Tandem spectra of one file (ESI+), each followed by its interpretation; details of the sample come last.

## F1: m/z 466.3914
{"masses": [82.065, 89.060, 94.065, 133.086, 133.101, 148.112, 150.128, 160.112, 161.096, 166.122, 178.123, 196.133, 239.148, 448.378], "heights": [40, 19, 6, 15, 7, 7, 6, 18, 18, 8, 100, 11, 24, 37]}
Fragments with one fitting formula: 160.112 C11H14N+, 150.128 C10H16N+, 148.112 C10H14N+, 133.101 C10H13+, 133.086 C6H13O3+, 94.065 C6H8N+, 89.060 C4H9O2+, 82.065 C5H8N+. Commonly read as 89.060 (polyethylene glycol unit), though other structures fit. No formula scored well. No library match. Elutes at 6.8 min.

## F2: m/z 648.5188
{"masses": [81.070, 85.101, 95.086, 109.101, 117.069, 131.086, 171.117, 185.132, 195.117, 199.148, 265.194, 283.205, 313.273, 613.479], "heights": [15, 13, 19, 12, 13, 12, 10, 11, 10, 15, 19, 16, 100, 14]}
C39H70NO6+; most likely C39H66O6 as [M+NH4]+. No structure assigned. Likely class: Glycerolipids. Elutes at 10.3 min.
Annotated peaks: m/z 81.070 C6H9+ | m/z 85.101 C6H13+ | m/z 95.086 C7H11+ | m/z 109.101 C8H13+ | m/z 117.069 C9H9+ | m/z 131.086 C10H11+ | m/z 171.117 C13H15+ | m/z 185.132 C14H17+ | m/z 195.117 C15H15+ | m/z 199.148 C15H19+ | m/z 265.194 C20H25+ | m/z 283.205 C20H27O+ | m/z 313.273 C19H37O3+ | m/z 613.479 C39H65O5+ (H2O + NH3 lost)

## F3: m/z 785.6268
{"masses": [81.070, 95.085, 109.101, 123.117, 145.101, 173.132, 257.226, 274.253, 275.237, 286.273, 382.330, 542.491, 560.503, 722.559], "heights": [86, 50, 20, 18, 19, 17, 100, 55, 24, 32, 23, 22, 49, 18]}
Fragments with one fitting formula: 173.132 C13H17+, 145.101 C11H13+, 123.117 C9H15+, 109.101 C8H13+, 95.085 C7H11+, 81.070 C6H9+. No formula scored well. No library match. Elutes at 9.6 min.

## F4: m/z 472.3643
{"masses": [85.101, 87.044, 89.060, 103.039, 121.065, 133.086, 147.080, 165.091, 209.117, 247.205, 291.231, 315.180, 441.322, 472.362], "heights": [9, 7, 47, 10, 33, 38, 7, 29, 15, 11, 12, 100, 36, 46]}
Best ion formula, uncertain: C26H50NO6+. Elutes at 5.6 min.
Annotated peaks: m/z 85.101 C6H13+ | m/z 87.044 C4H7O2+ | m/z 103.039 C4H7O3+ | m/z 121.065 C8H9O+ | m/z 147.080 C10H11O+ | m/z 165.091 C10H13O2+ | m/z 209.117 C12H17O3+ | m/z 247.205 C17H27O+ | m/z 315.180 C16H27O6+ | m/z 441.322 C25H45O6+ (CH5N lost) | m/z 472.362 C26H50NO6+ (precursor)

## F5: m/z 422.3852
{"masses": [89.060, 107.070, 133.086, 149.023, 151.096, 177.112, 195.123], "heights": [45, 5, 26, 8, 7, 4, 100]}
Tentatively 2-[2-[2-(2-pentadecoxyethoxy)ethoxy]ethoxy]ethanol, CCCCCCCCCCCCCCCOCCOCCOCCOCCO or a related isomer (C23H48O5, [M+NH4]+). Elutes at 6.8 min.
Annotated peaks: m/z 107.070 C4H11O3+ | m/z 151.096 C6H15O4+ | m/z 195.123 C8H19O5+
Structure candidates for C23H48O5 [M+NH4]+, most likely first: 2-[2-[2-(2-pentadecoxyethoxy)ethoxy]ethoxy]ethanol, CCCCCCCCCCCCCCCOCCOCCOCCOCCO, p=40% | other, p=60%

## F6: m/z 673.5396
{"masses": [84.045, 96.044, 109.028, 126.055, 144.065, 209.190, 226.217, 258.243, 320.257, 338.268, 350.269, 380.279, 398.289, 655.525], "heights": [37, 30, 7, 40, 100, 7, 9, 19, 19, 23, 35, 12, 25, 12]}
Fragments with one fitting formula: 144.065 C6H10NO3+, 126.055 C6H8NO2+, 109.028 C6H5O2+, 96.044 C5H6NO+, 84.045 C4H6NO+. Commonly read as 84.045 (glutamate or glutamine fragment), though other structures fit. No formula scored well. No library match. Elutes at 8.6 min.

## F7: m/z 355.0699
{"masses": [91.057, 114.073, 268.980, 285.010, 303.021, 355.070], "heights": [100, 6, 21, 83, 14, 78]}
Reads as siloxane background ion. Elutes at 7.6 min.

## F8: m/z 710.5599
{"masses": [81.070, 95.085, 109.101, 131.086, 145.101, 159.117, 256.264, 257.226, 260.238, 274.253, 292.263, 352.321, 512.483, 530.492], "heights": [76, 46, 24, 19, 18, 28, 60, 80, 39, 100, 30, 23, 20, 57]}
Likely the lipid HexCer 35:3;O2 (C41H75NO8, [M+H]+). Elutes at 9.6 min.
Annotated peaks: m/z 81.070 C6H9+ | m/z 95.085 C7H11+ | m/z 109.101 C8H13+ | m/z 131.086 C10H11+ | m/z 145.101 C11H13+ | m/z 159.117 C12H15+ | m/z 256.264 C16H34NO+ | m/z 257.226 C19H29+ | m/z 260.238 C18H30N+ | m/z 274.253 C19H32N+ | m/z 292.263 C19H34NO+ | m/z 352.321 C22H42NO2+ | m/z 512.483 C35H62NO+ | m/z 530.492 C35H64NO2+

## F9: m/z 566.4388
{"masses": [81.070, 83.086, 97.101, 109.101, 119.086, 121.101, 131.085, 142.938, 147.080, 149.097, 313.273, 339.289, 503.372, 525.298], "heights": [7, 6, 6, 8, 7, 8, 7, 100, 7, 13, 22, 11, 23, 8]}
Fragments with one fitting formula: 149.097 C10H13O+, 131.085 C10H11+, 121.101 C9H13+, 119.086 C9H11+, 109.101 C8H13+, 97.101 C7H13+, 83.086 C6H11+, 81.070 C6H9+. No formula scored well. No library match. Elutes at 8.8 min.

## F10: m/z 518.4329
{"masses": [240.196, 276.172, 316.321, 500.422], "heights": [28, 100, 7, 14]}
Neutral losses: H2O to 500.422. Tentative formulas, best first: C29H61NO4P+ (100% of fragment height); C31H56N3O3+ (100% of fragment height). Top candidate: [M+H]+ of C29H60NO4P. Under C29H61NO4P+: fragment formulas: 500.422 C29H59NO3P+, 276.172 C13H27NO3P+. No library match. Elutes at 10.2 min.

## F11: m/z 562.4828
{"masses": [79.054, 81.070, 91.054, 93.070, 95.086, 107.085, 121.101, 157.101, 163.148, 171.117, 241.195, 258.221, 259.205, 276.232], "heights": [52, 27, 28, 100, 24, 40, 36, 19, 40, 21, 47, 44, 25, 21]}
Tentatively the lipid Cer 35:4;O3 (C35H63NO4, [M+H]+). Elutes at 9.9 min.
Annotated peaks: m/z 79.054 C6H7+ | m/z 81.070 C6H9+ | m/z 91.054 C7H7+ | m/z 93.070 C7H9+ | m/z 95.086 C7H11+ | m/z 107.085 C8H11+ | m/z 121.101 C9H13+ | m/z 157.101 C12H13+ | m/z 163.148 C12H19+ | m/z 171.117 C13H15+ | m/z 241.195 C18H25+ | m/z 258.221 C18H28N+ | m/z 259.205 C18H27O+ | m/z 276.232 C18H30NO+

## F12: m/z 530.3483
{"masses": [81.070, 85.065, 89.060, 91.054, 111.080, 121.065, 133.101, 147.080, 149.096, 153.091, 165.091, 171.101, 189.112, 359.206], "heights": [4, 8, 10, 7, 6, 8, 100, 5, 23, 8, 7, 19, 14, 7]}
C31H48NO6+; most likely C31H44O6 as [M+NH4]+. No structure assigned. Likely class: Benzene and substituted derivatives. Elutes at 6.3 min.
Annotated peaks: m/z 81.070 C6H9+ | m/z 85.065 C5H9O+ | m/z 91.054 C7H7+ | m/z 111.080 C7H11O+ | m/z 121.065 C8H9O+ | m/z 133.101 C10H13+ | m/z 147.080 C10H11O+ | m/z 149.096 C10H13O+ | m/z 153.091 C9H13O2+ | m/z 165.091 C10H13O2+ | m/z 171.101 C9H15O3+ | m/z 189.112 C9H17O4+

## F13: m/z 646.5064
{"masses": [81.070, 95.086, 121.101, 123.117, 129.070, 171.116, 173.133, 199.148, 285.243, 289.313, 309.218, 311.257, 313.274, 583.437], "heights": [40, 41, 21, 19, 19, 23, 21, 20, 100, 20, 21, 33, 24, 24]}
Best ion formula, uncertain: C39H68NO6+. Elutes at 9.9 min.
Annotated peaks: m/z 81.070 C6H9+ | m/z 95.086 C7H11+ | m/z 121.101 C9H13+ | m/z 123.117 C9H15+ | m/z 129.070 C10H9+ | m/z 171.116 C13H15+ | m/z 173.133 C13H17+ | m/z 199.148 C15H19+ | m/z 285.243 C17H33O3+ | m/z 311.257 C19H35O3+ | m/z 313.274 C19H37O3+ | m/z 583.437 C37H59O5+ (C2H9NO lost)

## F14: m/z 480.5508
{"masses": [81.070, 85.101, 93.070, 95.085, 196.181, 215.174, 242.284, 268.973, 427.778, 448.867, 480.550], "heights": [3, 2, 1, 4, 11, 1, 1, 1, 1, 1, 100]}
Best ion formula, uncertain: C33H70N+. Elutes at 9.0 min.

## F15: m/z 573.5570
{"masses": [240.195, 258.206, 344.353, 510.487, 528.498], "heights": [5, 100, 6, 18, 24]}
Best ion formula, uncertain: C34H73N2O4+. This ion alone may not settle the call. Elutes at 9.5 min.
Annotated peaks: m/z 240.195 C14H26NO2+ | m/z 258.206 C14H28NO3+ | m/z 344.353 C21H46NO2+ | m/z 510.487 C32H64NO3+ (C2H9NO lost) | m/z 528.498 C32H66NO4+ (C2H7N lost)

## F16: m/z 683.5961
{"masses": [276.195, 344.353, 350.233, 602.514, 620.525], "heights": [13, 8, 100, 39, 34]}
Tentative formulas, best first: C40H79N2O6+ (78% of fragment height). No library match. Elutes at 9.7 min.

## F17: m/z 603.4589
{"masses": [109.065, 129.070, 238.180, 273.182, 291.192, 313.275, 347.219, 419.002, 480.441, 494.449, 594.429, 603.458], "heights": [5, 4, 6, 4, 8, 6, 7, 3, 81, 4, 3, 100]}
Fragments with one fitting formula: 109.065 C7H9O+. Tentative formulas, best first: C32H63N2O8+ (78% of fragment height). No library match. Elutes at 10.1 min.

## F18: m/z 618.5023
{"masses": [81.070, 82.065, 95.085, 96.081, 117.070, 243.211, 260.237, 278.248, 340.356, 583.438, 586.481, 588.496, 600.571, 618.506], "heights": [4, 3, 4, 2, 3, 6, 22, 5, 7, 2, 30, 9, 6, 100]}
Fragments with one fitting formula: 117.070 C9H9+, 96.081 C6H10N+, 95.085 C7H11+, 82.065 C5H8N+, 81.070 C6H9+. No formula scored well. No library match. Elutes at 9.7 min.

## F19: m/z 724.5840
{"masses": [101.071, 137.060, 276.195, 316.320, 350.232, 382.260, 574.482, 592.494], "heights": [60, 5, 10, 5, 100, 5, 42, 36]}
Fragments with one fitting formula: 101.071 C4H9N2O+. Tentative formulas, best first: C41H78N3O7+ (92% of fragment height). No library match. Elutes at 9.8 min.

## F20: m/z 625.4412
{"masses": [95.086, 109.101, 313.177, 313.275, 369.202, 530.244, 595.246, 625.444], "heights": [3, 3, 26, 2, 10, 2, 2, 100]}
Fragments with one fitting formula: 109.101 C8H13+, 95.086 C7H11+. Tentative formulas, best first: C34H61N2O8+ (82% of fragment height). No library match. Elutes at 10.2 min.

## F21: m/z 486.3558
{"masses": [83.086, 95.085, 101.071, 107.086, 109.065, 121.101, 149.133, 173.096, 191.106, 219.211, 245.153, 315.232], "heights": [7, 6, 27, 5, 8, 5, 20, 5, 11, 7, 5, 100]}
Fragments with one fitting formula: 149.133 C11H17+, 121.101 C9H13+, 109.065 C7H9O+, 101.071 C4H9N2O+, 95.085 C7H11+, 83.086 C6H11+. Tentative formulas, best first: C30H48NO4+ (91% of fragment height). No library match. Elutes at 7.7 min.

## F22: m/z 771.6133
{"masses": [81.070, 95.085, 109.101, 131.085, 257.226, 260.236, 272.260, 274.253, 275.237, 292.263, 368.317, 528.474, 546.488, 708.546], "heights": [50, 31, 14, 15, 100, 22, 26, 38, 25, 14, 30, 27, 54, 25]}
Fragments with one fitting formula: 131.085 C10H11+, 109.101 C8H13+, 95.085 C7H11+, 81.070 C6H9+. No formula scored well. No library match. Elutes at 9.3 min.

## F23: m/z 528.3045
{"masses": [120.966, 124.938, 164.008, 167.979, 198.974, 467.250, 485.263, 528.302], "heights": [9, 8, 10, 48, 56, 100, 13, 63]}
Best ion formula, uncertain: C25H48NNaO7P+. This scan alone may not settle the call. Elutes at 5.1 min.

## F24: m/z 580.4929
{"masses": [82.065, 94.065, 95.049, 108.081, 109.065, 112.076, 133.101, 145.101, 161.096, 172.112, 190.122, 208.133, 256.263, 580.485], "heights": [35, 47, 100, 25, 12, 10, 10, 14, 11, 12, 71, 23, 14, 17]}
Best ion formula, uncertain: C35H66NO5+. This ion alone may not settle the call. Elutes at 10.0 min.
Annotated peaks: m/z 82.065 C5H8N+ | m/z 94.065 C6H8N+ | m/z 95.049 C6H7O+ | m/z 108.081 C7H10N+ | m/z 109.065 C7H9O+ | m/z 112.076 C6H10NO+ | m/z 133.101 C10H13+ | m/z 145.101 C11H13+ | m/z 161.096 C11H13O+ | m/z 172.112 C12H14N+ | m/z 190.122 C12H16NO+ | m/z 208.133 C12H18NO2+ | m/z 256.263 C16H34NO+

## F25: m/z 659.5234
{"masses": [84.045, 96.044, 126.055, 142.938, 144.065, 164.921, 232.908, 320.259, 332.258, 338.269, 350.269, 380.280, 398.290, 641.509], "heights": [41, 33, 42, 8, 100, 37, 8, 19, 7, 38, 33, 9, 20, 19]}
C36H71N2O8+; most likely C36H70N2O8 as [M+H]+. No structure assigned. Elutes at 7.7 min.
Annotated peaks: m/z 84.045 C4H6NO+ | m/z 96.044 C5H6NO+ | m/z 126.055 C6H8NO2+ | m/z 144.065 C6H10NO3+ | m/z 320.259 C20H34NO2+ | m/z 332.258 C21H34NO2+ | m/z 338.269 C20H36NO3+ | m/z 350.269 C21H36NO3+ | m/z 398.290 C22H40NO5+ | m/z 641.509 C36H69N2O7+ (H2O lost)

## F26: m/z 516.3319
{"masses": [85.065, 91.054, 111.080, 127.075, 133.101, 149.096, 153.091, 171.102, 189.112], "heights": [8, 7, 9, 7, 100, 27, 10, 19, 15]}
Tentative formulas, best first: C30H46NO6+ (100% of fragment height). Under C30H46NO6+: main product ions: 189.112 C9H17O4+, 171.102 C9H15O3+, 153.091 C9H13O2+, 149.096 C10H13O+, 133.101 C10H13+, 127.075 C7H11O2+, 111.080 C7H11O+, 91.054 C7H7+, 85.065 C5H9O+. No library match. Elutes at 6.3 min.

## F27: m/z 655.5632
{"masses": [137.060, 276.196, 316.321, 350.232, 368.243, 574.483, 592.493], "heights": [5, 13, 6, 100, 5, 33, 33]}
Tentative formulas, best first: C38H75N2O6+ (92% of fragment height). Under C38H75N2O6+: fragment formulas: 592.493 C36H66NO5+, 574.483 C36H64NO4+, 350.232 C20H32NO4+, 316.321 C19H42NO2+, 276.196 C17H26NO2+, 137.060 C8H9O2+. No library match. Elutes at 8.8 min.

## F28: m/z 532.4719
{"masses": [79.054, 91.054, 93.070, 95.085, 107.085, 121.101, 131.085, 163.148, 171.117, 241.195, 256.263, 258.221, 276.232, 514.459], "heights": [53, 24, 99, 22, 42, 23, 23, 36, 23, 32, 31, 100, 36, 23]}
C34H62NO3+; most likely C34H61NO3 as [M+H]+. No structure assigned. Elutes at 10.1 min.
Annotated peaks: m/z 79.054 C6H7+ | m/z 91.054 C7H7+ | m/z 93.070 C7H9+ | m/z 95.085 C7H11+ | m/z 107.085 C8H11+ | m/z 121.101 C9H13+ | m/z 131.085 C10H11+ | m/z 163.148 C12H19+ | m/z 171.117 C13H15+ | m/z 241.195 C18H25+ | m/z 256.263 C16H34NO+ | m/z 258.221 C18H28N+ | m/z 276.232 C18H30NO+ | m/z 514.459 C34H60NO2+ (H2O lost)

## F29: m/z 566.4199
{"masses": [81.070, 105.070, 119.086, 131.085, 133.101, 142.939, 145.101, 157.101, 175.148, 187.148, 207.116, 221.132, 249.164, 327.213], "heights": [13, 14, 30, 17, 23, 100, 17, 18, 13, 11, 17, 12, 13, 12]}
Fragments with one fitting formula: 157.101 C12H13+, 145.101 C11H13+, 133.101 C10H13+, 131.085 C10H11+, 119.086 C9H11+, 105.070 C8H9+, 81.070 C6H9+. No formula scored well. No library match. Elutes at 8.7 min.

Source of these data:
Organism or sample type: Tunicata
Acquired on: 6545 Q-TOF LC/MS
Preparation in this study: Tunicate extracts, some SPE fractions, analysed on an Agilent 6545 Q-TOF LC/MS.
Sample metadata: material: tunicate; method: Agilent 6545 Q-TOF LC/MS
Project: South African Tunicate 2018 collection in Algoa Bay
